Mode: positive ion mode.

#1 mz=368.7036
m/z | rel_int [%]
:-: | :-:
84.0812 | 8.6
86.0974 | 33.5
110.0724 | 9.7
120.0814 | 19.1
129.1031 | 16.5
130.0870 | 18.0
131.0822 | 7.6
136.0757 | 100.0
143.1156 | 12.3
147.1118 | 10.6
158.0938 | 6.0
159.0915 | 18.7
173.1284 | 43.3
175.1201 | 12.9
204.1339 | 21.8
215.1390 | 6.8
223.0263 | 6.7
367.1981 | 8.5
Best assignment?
Fragments with one fitting formula: 159.0915 C10H11N2+, 136.0757 C8H10NO+, 130.0870 C6H12NO2+, 120.0814 C8H10N+, 84.0812 C5H10N+. Formula: undetermined. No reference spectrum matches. It comes off at 175 s.

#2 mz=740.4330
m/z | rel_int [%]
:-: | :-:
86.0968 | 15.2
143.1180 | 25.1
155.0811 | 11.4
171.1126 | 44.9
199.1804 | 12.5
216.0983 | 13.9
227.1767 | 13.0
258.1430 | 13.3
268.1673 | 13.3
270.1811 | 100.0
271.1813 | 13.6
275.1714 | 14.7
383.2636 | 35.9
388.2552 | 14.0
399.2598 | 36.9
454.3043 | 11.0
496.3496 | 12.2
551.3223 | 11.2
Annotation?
Fragments with one fitting formula: 143.1180 C7H15N2O+, 86.0968 C5H12N+. Formula: undetermined. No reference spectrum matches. It comes off at 269 s.

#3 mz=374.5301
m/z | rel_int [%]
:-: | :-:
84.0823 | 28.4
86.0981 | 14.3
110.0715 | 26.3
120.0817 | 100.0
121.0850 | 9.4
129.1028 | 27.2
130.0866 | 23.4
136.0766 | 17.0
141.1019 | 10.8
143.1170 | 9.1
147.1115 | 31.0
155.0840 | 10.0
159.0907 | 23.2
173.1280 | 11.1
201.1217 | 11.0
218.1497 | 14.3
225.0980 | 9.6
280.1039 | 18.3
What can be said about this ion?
Fragments with one fitting formula: 130.0866 C6H12NO2+, 129.1028 C6H13N2O+, 110.0715 C5H8N3+. Formula: undetermined. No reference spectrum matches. It comes off at 178 s.

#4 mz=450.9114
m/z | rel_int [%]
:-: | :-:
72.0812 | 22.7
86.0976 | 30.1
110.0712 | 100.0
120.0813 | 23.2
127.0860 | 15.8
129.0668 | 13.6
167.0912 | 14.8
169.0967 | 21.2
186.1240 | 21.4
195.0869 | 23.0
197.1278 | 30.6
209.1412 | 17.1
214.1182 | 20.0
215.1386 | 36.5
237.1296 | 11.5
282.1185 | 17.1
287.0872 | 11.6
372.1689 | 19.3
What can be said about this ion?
Fragments with one fitting formula: 120.0813 C8H10N+, 110.0712 C5H8N3+, 72.0812 C4H10N+. Formula: undetermined. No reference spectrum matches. It comes off at 215 s.

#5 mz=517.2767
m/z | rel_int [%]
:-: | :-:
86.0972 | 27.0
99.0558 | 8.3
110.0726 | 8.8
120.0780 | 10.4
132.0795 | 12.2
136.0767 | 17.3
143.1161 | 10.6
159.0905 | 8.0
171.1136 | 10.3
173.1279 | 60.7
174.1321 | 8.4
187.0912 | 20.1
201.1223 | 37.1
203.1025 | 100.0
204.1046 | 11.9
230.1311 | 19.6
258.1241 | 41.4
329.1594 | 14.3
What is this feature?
Fragments with one fitting formula: 99.0558 C4H7N2O+, 86.0972 C5H12N+. Formula: undetermined. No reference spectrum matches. It comes off at 190 s.

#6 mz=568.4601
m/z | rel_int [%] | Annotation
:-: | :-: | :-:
102.0936 | 7.8 | 
123.1174 | 32.0 | C9H15+
311.2955 | 36.5 | C20H39O2+
312.3009 | 4.7 | 
328.3260 | 6.1 | 
368.3538 | 100.0 | C23H46NO2+
369.3565 | 38.1 | 
394.3764 | 5.5 | 
568.4572 | 36.8 | precursor
Best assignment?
Likely formula C33H61NO6 ([M+H]+, ion C33H62NO6+). Confidence 0.85. It comes off at 500 s.
Possible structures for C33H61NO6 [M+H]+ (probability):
- CCCCCCCCCCCCCCCCCC(=O)OCCN1C(C)(C)CC(OC(=O)CCC(=O)O)CC1(C)C (in silico) (21%)
- something else (79%)

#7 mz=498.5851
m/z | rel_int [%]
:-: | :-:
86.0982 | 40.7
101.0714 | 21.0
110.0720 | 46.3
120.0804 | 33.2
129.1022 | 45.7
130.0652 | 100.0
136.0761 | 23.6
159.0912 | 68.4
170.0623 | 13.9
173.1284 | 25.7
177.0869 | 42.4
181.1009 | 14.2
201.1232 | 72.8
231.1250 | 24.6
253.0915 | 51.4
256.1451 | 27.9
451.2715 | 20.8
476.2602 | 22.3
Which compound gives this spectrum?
Fragments with one fitting formula: 159.0912 C10H11N2+, 136.0761 C8H10NO+, 130.0652 C9H8N+, 129.1022 C6H13N2O+, 120.0804 C8H10N+, 101.0714 C4H9N2O+. Formula: undetermined. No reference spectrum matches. It comes off at 197 s.

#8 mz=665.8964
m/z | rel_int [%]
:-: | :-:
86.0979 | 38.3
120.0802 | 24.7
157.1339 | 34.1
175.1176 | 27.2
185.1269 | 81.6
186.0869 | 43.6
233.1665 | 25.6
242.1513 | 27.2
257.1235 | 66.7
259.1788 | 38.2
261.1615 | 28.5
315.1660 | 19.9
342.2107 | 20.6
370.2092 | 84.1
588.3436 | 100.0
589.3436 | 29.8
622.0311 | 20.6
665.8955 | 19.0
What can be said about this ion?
Fragments with one fitting formula: 157.1339 C8H17N2O+, 120.0802 C8H10N+. Formula: undetermined. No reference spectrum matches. It comes off at 229 s.

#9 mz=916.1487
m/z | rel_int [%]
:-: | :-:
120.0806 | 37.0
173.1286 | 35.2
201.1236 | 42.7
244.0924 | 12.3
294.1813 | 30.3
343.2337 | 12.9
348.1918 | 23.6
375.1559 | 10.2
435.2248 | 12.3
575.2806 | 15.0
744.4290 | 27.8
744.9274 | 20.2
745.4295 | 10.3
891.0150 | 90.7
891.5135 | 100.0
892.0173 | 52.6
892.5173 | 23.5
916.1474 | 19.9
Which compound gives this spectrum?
Fragments with one fitting formula: 173.1286 C8H17N2O2+, 120.0806 C8H10N+. Formula: undetermined. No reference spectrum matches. It comes off at 242 s.

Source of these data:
Sample origin: Mus musculus
Mass spectrometer: impact
Sample metadata: method: C18 RP-UHPLC, Bruker Maxis Impact, positive mode LC-MS/MS
Keywords: GNPS, Metabolomics, mus musculus
